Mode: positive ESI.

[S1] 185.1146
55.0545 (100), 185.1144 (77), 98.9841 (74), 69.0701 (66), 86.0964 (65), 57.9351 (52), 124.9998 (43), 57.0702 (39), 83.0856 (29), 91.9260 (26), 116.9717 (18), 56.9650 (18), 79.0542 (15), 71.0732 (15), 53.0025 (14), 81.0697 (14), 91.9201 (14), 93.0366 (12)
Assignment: Small ions: 57.0702 C4H9+. Eluted at 14.5 min.

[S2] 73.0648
55.0545 (100, C4H7+ (loss of H2O)), 73.0647 (20, precursor), 53.0025 (8), 56.0499 (4), 52.1676 (4), 57.0577 (4), 58.7982 (4), 62.2215 (4), 55.8195 (4), 51.7400 (3)
Assignment: C4H9O+; most likely C4H8O as [M+H]+. No structure assigned. (p = 0.97). Eluted at 14.6 min.
Structure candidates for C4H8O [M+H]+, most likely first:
Butanone, CCC(C)=O: 0.23
2-methylpropanal, CC(C)C=O: 0.13
Tetrahydrofuran, C1CCOC1: 0.07
3-Buten-1-ol, C=CCCO: 0.06
Cyclobutanol, OC1CCC1: 0.03
other: 0.48

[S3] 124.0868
124.0869 (100, precursor), 82.0525 (67), 83.0603 (10, C4H7N2+ (loss of C2H3N)), 56.9651 (8), 95.0491 (4), 119.9512 (4), 83.0559 (3), 56.0497 (3, C3H6N+ (loss of C3H4N2)), 81.0699 (3), 79.0543 (3), 51.9403 (2), 60.9579 (2), 55.0545 (2), 96.0445 (2), 67.9351 (2), 53.0389 (2), 87.8826 (2), 81.0147 (2)
Assignment: C6H10N3+; most likely C6H9N3 as [M+H]+. No structure assigned. A better scan would help confirm this. (p = 0.91). Eluted at 14.5 min.
Structure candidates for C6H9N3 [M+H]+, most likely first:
benzene-1,3,5-triamine, Nc1cc(N)cc(N)c1: 0.41
N-(2H-pyrimidin-1-yl)ethanimine, CC=NN1C=CC=NC1: 0.06
1,5,6,7-tetrahydrotriazolo[1,5-a]pyridine, C1=NNN2CCCC=C12: 0.05
other: 0.48

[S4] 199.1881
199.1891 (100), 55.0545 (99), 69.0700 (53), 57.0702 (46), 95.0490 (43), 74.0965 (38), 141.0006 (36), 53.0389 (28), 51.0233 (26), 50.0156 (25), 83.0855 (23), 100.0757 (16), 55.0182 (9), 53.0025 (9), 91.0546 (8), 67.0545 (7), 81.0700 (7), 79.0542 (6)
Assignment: C12H24NO+; most likely C12H23NO as [M+H]+. No structure assigned. What was isolated is the M+1 isotope of that ion. (p = 0.92). Eluted at 14.6 min.

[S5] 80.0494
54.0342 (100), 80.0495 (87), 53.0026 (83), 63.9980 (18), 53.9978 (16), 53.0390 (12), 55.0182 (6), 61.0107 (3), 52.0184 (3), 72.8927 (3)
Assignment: Composition C5H6N+; not identified further. Eluted at 14.5 min.

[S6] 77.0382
51.0233 (100, C4H3+ (loss of C2H2)), 50.0155 (47, C4H2+•), 77.0386 (17, precursor), 53.0390 (15), 53.0027 (6), 59.0369 (4), 52.0185 (3), 53.8705 (2)
Assignment: Tentatively Phenol, Oc1ccccc1 (C6H6O, [M+H-H2O]+). (p = 0.67). Eluted at 14.5 min.
Structure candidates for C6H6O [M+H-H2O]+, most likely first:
Phenol, Oc1ccccc1: 0.67
other: 0.33

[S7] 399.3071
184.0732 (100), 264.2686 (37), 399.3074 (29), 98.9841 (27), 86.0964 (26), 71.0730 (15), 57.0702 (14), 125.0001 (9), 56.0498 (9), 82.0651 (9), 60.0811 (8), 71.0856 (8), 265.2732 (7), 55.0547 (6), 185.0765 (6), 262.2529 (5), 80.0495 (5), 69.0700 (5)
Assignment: Small ions: 86.0964 C5H12N+, 82.0651 C5H8N+, 71.0856 C5H11+, 60.0811 C3H10N+, 57.0702 C4H9+, 56.0498 C3H6N+, 55.0547 C4H7+. Eluted at 14.6 min.

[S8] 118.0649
118.0650 (100, precursor), 95.0491 (87), 51.0233 (68, C4H3+ (loss of C4H5N)), 50.0155 (36, C4H2+•), 53.0389 (36, C4H5+ (loss of C4H3N)), 77.0386 (19, C6H5+ (loss of C2H3N)), 58.0654 (17), 105.0447 (16), 65.0023 (8), 53.0024 (7), 96.0525 (3), 91.0541 (3), 66.0101 (2), 59.0733 (2)
Assignment: Composition C8H8N+; not identified further. (p = 0.99). Eluted at 14.6 min.

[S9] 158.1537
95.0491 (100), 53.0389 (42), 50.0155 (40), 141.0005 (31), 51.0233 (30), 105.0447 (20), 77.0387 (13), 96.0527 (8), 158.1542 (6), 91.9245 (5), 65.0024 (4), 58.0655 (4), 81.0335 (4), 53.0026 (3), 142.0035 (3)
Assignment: Unassigned. Eluted at 14.5 min.

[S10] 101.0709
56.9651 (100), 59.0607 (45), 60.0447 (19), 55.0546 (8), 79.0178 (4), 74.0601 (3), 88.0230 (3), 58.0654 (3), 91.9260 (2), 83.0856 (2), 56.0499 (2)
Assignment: Composition C4H9N2O+; not identified further. Some main peaks are unassigned, so the spectrum may be mixed. Eluted at 14.6 min.

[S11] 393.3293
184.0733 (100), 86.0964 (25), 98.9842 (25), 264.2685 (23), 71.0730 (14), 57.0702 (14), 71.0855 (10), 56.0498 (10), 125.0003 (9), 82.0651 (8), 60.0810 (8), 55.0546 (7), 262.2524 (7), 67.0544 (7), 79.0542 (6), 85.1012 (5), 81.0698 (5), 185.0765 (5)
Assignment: Small ions: 86.0964 C5H12N+, 82.0651 C5H8N+, 79.0542 C6H7+, 71.0855 C5H11+, 67.0544 C5H7+, 60.0810 C3H10N+, 57.0702 C4H9+, 56.0498 C3H6N+, 55.0546 C4H7+. Eluted at 14.4 min.

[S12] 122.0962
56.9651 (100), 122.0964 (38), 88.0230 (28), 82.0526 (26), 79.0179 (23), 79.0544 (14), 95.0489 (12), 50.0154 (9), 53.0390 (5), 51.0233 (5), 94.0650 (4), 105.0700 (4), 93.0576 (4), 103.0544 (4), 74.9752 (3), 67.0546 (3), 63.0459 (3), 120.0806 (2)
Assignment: Composition C8H12N+; not identified further. Some main peaks are unassigned, so the spectrum may be mixed. Eluted at 14.5 min.

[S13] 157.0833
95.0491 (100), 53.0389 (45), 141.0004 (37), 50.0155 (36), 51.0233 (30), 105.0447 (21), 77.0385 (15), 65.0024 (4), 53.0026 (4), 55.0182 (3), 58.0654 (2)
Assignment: Unassigned. Eluted at 14.6 min.

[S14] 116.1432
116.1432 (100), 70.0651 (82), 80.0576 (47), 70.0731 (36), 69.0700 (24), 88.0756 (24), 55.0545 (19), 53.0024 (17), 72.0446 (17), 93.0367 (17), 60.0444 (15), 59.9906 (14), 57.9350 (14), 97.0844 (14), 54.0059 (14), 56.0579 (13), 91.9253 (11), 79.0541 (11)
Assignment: Unassigned. Eluted at 14.5 min.

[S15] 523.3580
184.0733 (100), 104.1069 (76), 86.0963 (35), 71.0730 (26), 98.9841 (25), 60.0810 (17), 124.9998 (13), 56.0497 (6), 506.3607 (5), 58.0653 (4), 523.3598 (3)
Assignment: Composition C26H53NO7P+; not identified further. Likely class: Glycerophospholipids. What was isolated is the M+1 isotope of that ion. (p = 0.94). Eluted at 14.4 min.

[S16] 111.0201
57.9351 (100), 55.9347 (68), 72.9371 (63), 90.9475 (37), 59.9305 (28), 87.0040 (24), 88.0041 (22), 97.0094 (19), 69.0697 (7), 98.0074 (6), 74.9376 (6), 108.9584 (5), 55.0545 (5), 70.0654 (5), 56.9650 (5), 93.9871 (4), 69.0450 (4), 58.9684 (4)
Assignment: Likely inorganic or metal-containing ion. (p = 0.80). Eluted at 14.6 min.

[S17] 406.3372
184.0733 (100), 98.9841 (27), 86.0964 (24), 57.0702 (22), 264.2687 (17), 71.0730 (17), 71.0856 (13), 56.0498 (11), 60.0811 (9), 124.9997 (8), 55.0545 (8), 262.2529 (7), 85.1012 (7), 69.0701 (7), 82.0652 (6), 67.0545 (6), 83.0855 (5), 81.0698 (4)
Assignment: Small ions: 86.0964 C5H12N+, 85.1012 C6H13+, 82.0652 C5H8N+, 71.0856 C5H11+, 69.0701 C5H9+, 67.0545 C5H7+, 60.0811 C3H10N+, 57.0702 C4H9+, 56.0498 C3H6N+, 55.0545 C4H7+. Eluted at 14.5 min.

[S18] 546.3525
104.1069 (100, C5H14NO+), 546.3527 (53, precursor), 487.2788 (30, C23H45NaO7P+ (loss of C3H9N)), 86.0963 (20, C5H12N+), 71.0730 (14), 146.9815 (13, C2H5NaO4P+), 60.0810 (11, C3H10N+), 488.2837 (5), 56.0498 (4), 184.0735 (3), 57.0702 (3), 105.1102 (3), 58.0655 (2), 341.3029 (2)
Assignment: C26H54NNaO7P+; most likely C26H54NO7P as [M+Na]+. No structure assigned. Likely class: Glycerophospholipids. (p = 1.00). Eluted at 14.5 min.

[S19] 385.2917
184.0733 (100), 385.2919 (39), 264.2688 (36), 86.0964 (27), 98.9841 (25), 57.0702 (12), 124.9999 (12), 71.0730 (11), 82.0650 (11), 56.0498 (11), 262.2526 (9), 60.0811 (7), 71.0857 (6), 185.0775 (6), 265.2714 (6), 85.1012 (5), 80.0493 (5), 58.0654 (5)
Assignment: Small ions: 86.0964 C5H12N+, 82.0650 C5H8N+, 71.0857 C5H11+, 60.0811 C3H10N+, 57.0702 C4H9+, 56.0498 C3H6N+. Eluted at 14.6 min.

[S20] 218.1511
95.0491 (100, C6H7O+ (loss of C6H14NNa)), 51.0233 (70, C4H3+ (loss of C8H18NNaO)), 50.0155 (55, C4H2+•), 218.1514 (53, precursor), 53.0389 (51, C4H5+ (loss of C8H16NNaO)), 96.0524 (44), 141.0004 (29), 143.9996 (25), 161.0257 (25), 52.0267 (25), 105.0448 (24), 142.9958 (18), 57.0702 (17, C4H9+ (loss of C8H12NNaO)), 77.0386 (17, C6H5+ (loss of C6H16NNaO)), 51.0188 (14), 106.0481 (13), 54.0423 (13), 160.0226 (12)
Assignment: C12H21NNaO+; most likely C12H21NO as [M+Na]+. No structure assigned. Another ion of the same compound would help confirm this. (p = 0.70). Eluted at 14.6 min.

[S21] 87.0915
70.0652 (100, C4H8N+ (loss of NH3)), 87.0917 (66, precursor), 71.0492 (17), 72.0195 (13), 72.9977 (13), 84.8869 (12)
Assignment: C4H11N2+; most likely C4H10N2 as [M+H]+. No structure assigned. (p = 0.78). Eluted at 14.6 min.
Structure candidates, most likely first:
Piperazine, C1CNCCN1 as [M+H]+: 0.25
Butyronitrile, CCCC#N as [M+NH4]+: 0.04
3-iminobutan-2-amine, CC(=N)C(C)N as [M+H]+: 0.03
other: 0.68

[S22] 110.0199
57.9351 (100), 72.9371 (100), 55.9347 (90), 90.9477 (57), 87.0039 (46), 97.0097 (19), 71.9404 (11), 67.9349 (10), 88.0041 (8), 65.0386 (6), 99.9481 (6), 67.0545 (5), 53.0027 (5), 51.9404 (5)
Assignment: Likely inorganic or metal-containing ion. (p = 0.80). Eluted at 14.6 min.

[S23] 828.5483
86.0964 (100, C5H12N+), 828.5494 (77, precursor), 184.0733 (43), 769.4769 (27, C43H71NaO8P+ (loss of C3H9N)), 645.4844 (23), 71.0730 (21), 91.0541 (19, C7H7+), 67.0543 (17, C5H7+), 146.9815 (15, C2H5NaO4P+), 124.9999 (15), 79.0541 (13, C6H7+), 81.0698 (9, C6H9+), 646.4866 (8), 770.4830 (8), 93.0697 (8, C7H9+), 95.0854 (7, C7H11+), 105.0696 (6, C8H9+), 117.0697 (4, C9H9+)
Assignment: C46H80NNaO8P+; most likely C46H80NO8P as [M+Na]+. No structure assigned. Likely class: Glycerophospholipids. (p = 0.84). Eluted at 14.5 min.

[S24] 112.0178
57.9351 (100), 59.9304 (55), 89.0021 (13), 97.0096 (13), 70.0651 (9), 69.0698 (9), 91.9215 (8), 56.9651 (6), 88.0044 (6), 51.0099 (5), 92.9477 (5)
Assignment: No confident match or formula. Eluted at 14.5 min.

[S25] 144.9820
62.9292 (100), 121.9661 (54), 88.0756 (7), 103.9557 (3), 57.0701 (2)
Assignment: Likely inorganic or metal-containing ion. (p = 0.80). Eluted at 14.6 min.

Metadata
Source: Homo sapiens
Mass spectrometer: Q Exactive
Material: plasma
Clinical group: first episode psychosis
Project: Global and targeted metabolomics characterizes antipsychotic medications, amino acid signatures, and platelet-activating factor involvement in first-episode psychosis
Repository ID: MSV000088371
